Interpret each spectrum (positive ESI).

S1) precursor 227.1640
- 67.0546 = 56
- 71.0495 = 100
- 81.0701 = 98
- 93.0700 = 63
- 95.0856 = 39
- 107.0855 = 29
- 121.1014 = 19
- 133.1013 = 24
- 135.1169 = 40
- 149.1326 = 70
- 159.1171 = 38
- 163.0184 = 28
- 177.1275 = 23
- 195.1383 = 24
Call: Neutral losses: CH4O to 195.1383. Fragments with one fitting formula: 149.1326 C11H17+, 135.1169 C10H15+, 121.1014 C9H13+, 107.0855 C8H11+, 95.0856 C7H11+, 93.0700 C7H9+, 81.0701 C6H9+, 71.0495 C4H7O+, 67.0546 C5H7+. No formula scored well. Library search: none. Eluted at 633 s.

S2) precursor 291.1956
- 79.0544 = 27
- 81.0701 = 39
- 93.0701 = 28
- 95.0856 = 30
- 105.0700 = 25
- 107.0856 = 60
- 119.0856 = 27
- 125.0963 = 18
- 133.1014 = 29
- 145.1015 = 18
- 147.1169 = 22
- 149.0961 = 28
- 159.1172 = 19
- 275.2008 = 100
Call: The ion is C18H27O3+. Possibly formed in the source. Confidence 1.00. Eluted at 636 s.
Fragment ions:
159.1172 C12H15+
149.0961 C10H13O+
147.1169 C11H15+
145.1015 C11H13+
133.1014 C10H13+
125.0963 C8H13O+
119.0856 C9H11+
107.0856 C8H11+
105.0700 C8H9+
95.0856 C7H11+
93.0701 C7H9+
81.0701 C6H9+
79.0544 C6H7+

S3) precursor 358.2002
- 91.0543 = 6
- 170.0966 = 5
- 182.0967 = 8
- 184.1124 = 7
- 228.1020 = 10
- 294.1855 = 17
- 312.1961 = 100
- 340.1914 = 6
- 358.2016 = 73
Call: Best ion formula, uncertain: C21H28NO4+. Confidence 0.89. Eluted at 669 s.
Fragment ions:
358.2016 precursor
340.1914 C21H26NO3+ (H2O lost)
312.1961 C20H26NO2+ (CH2O2 lost)
294.1855 C20H24NO+ (CH2O2 + H2O lost)
228.1020 C14H14NO2+
184.1124 C13H14N+
182.0967 C13H12N+
170.0966 C12H12N+
91.0543 C7H7+

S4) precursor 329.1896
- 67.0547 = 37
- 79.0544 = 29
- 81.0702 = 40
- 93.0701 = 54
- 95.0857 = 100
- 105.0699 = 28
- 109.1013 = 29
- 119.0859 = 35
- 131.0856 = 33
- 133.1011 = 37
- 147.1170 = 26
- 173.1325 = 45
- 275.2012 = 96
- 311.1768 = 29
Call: Fragments with one fitting formula: 173.1325 C13H17+, 147.1170 C11H15+, 133.1011 C10H13+, 131.0856 C10H11+, 119.0859 C9H11+, 109.1013 C8H13+, 105.0699 C8H9+, 95.0857 C7H11+, 93.0701 C7H9+, 81.0702 C6H9+, 79.0544 C6H7+, 67.0547 C5H7+. No formula scored well. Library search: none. Eluted at 674 s.

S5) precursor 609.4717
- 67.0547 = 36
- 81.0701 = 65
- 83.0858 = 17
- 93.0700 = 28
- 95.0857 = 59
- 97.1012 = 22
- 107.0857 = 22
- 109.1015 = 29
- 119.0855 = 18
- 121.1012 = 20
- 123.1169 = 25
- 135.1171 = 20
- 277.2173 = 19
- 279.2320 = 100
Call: Formula candidates: C36H65O7+ (100% of fragment height). The first would be C36H64O7 as [M+H]+. If C36H65O7+: peaks explained: 279.2320 C18H31O2+, 277.2173 C18H29O2+, 135.1171 C10H15+, 123.1169 C9H15+, 121.1012 C9H13+, 119.0855 C9H11+, 109.1015 C8H13+, 107.0857 C8H11+, 97.1012 C7H13+, 95.0857 C7H11+, 93.0700 C7H9+, 83.0858 C6H11+, 81.0701 C6H9+, 67.0547 C5H7+. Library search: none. Eluted at 675 s.

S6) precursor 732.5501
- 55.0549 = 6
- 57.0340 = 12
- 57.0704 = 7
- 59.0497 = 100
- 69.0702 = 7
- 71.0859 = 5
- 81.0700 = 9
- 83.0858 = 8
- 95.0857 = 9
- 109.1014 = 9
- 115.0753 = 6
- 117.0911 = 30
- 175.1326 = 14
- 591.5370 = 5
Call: Likely PPG (12), CC(O)COC(C)COC(C)COC(C)COC(C)COC(C)COC(C)COC(C)COC(C)COC(C)COC(C)COC(C)CO (C36H74O13, [M+NH4]+). Confidence 0.90. Eluted at 679 s.
Fragment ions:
175.1326 C9H19O3+
117.0911 C6H13O2+
115.0753 C6H11O2+
109.1014 C8H13+
95.0857 C7H11+
83.0858 C6H11+
81.0700 C6H9+
71.0859 C5H11+
69.0702 C5H9+
59.0497 C3H7O+
57.0704 C4H9+
57.0340 C3H5O+
55.0549 C4H7+
Structure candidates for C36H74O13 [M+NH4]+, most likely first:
PPG (12), CC(O)COC(C)COC(C)COC(C)COC(C)COC(C)COC(C)COC(C)COC(C)COC(C)COC(C)COC(C)CO (90%)
not listed (10%)

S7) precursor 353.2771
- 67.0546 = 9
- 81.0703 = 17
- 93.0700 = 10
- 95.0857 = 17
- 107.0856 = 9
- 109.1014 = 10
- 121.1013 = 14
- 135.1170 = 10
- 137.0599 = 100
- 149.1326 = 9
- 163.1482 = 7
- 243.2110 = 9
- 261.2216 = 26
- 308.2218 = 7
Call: Fragments with one fitting formula: 149.1326 C11H17+, 135.1170 C10H15+, 121.1013 C9H13+, 109.1014 C8H13+, 107.0856 C8H11+, 95.0857 C7H11+, 93.0700 C7H9+, 81.0703 C6H9+, 67.0546 C5H7+. No formula scored well. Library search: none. Eluted at 684 s.

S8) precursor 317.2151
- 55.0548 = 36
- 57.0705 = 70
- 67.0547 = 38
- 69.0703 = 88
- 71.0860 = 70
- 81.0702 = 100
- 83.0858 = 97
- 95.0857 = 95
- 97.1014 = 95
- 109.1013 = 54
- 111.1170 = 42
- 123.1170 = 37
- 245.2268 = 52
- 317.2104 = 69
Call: Formula candidates: C17H33O3S+ (91% of fragment height). If C17H33O3S+: main product ions: 123.1170 C9H15+, 111.1170 C8H15+, 109.1013 C8H13+, 97.1014 C7H13+, 95.0857 C7H11+, 83.0858 C6H11+, 81.0702 C6H9+, 71.0860 C5H11+, 69.0703 C5H9+, 67.0547 C5H7+, 57.0705 C4H9+, 55.0548 C4H7+. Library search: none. Eluted at 692 s.

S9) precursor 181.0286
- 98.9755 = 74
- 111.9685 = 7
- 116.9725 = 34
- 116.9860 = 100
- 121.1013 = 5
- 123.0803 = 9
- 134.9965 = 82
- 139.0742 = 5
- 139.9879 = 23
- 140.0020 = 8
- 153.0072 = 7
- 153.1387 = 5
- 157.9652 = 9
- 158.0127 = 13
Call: Reads as inorganic or metal-containing ion. Confidence 0.80. Eluted at 902 s.

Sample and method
Source given for the study: 818|Bacteroides thetaiotaomicron
MS platform: Q Exactive
Preparation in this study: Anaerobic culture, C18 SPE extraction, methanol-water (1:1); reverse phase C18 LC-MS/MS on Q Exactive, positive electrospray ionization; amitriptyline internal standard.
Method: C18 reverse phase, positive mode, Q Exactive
Medium: PSB
Extract: C18 SPE, methanol-water (1:1)
Time: 72 h
Treatment: Pickles extract
Data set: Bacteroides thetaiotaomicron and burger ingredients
